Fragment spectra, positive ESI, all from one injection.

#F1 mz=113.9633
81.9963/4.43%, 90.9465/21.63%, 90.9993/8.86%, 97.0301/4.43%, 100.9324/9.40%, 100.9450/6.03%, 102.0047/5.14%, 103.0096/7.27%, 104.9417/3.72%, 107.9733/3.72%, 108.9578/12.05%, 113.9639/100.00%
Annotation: Reads as inorganic or metal-containing ion. This scan alone may not settle the call. Estimated probability 0.78. Observed at 5.6 min.

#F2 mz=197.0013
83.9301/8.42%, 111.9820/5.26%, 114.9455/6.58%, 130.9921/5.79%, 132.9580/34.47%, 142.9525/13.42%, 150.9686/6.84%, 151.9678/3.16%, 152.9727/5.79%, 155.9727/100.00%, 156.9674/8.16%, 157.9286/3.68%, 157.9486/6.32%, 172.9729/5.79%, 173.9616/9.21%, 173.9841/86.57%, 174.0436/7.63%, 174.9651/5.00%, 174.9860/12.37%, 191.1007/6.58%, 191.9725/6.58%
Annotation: Reads as inorganic or metal-containing ion. Estimated probability 0.80. Observed at 5.6 min.

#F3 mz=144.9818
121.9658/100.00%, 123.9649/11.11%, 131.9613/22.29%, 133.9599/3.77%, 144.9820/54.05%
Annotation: Reads as inorganic or metal-containing ion. Estimated probability 0.80. Observed at 5.6 min.

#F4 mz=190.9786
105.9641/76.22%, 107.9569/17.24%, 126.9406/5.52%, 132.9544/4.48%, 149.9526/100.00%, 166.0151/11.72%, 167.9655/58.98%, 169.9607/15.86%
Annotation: Reads as inorganic or metal-containing ion. Estimated probability 0.80. Observed at 5.6 min.

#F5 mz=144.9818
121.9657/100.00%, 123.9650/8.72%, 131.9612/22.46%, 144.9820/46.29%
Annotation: Reads as inorganic or metal-containing ion. Estimated probability 0.80. Observed at 5.7 min.

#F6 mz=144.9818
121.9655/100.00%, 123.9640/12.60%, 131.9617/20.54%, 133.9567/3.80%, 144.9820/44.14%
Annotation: Reads as inorganic or metal-containing ion. Estimated probability 0.80. Observed at 5.7 min.

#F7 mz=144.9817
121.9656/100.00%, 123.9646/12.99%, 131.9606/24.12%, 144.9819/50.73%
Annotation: Reads as inorganic or metal-containing ion. Estimated probability 0.80. Observed at 5.7 min.

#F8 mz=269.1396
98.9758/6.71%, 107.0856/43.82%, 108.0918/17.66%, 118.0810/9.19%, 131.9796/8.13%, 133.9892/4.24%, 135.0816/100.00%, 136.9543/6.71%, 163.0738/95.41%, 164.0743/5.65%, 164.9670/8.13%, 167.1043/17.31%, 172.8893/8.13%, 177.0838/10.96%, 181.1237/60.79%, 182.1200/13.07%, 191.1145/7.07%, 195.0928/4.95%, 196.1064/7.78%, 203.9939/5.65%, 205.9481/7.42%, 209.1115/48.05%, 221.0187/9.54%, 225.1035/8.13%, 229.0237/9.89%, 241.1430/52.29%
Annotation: Ion formula probably C14H21O5+. This scan alone may not settle the call. Observed at 5.7 min.

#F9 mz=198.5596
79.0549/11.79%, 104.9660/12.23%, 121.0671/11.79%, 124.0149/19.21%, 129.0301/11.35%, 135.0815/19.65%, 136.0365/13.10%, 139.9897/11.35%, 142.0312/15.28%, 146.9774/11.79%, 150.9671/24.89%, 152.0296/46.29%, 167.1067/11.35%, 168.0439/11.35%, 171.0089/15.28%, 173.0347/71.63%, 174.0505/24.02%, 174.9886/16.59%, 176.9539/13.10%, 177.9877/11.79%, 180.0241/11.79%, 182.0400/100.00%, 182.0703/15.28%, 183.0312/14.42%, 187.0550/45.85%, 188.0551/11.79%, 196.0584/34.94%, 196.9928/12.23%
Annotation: Not annotated. Observed at 5.7 min.

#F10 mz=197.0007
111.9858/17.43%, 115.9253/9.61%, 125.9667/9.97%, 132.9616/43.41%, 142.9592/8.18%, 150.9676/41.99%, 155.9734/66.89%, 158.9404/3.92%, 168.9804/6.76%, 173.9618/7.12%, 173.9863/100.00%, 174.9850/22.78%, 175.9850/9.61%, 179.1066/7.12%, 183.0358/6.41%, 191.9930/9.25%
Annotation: Reads as inorganic or metal-containing ion. Estimated probability 0.80. Observed at 5.8 min.

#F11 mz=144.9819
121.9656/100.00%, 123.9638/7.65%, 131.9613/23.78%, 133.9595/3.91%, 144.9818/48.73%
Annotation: Reads as inorganic or metal-containing ion. Estimated probability 0.80. Observed at 5.8 min.

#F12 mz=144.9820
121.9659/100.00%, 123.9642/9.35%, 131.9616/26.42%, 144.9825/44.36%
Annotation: Reads as inorganic or metal-containing ion. Estimated probability 0.80. Observed at 5.8 min.

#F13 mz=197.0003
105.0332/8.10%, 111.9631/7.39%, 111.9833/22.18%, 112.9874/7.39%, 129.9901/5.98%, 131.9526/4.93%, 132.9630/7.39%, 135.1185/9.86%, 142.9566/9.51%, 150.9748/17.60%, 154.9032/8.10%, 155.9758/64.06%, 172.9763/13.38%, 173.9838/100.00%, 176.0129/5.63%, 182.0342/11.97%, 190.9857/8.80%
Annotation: Reads as inorganic or metal-containing ion. Estimated probability 0.80. Observed at 5.8 min.

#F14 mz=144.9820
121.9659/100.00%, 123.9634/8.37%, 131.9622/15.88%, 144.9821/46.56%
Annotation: Reads as inorganic or metal-containing ion. Estimated probability 0.80. Observed at 5.8 min.

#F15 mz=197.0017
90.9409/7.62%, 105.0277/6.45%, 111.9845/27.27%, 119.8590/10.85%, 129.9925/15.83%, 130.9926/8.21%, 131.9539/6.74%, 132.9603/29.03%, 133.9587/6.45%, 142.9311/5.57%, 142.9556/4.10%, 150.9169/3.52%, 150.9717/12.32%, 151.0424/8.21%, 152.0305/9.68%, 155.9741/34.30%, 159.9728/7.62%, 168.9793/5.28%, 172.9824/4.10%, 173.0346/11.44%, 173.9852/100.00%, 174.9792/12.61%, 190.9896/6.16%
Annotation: Reads as inorganic or metal-containing ion. Estimated probability 0.80. Observed at 5.8 min.

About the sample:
Organism or sample type: Citrus sinensis
MS platform: maXis 4G
Run details: material: leaf; strain: Valencia orange; extract: ethanol
Title: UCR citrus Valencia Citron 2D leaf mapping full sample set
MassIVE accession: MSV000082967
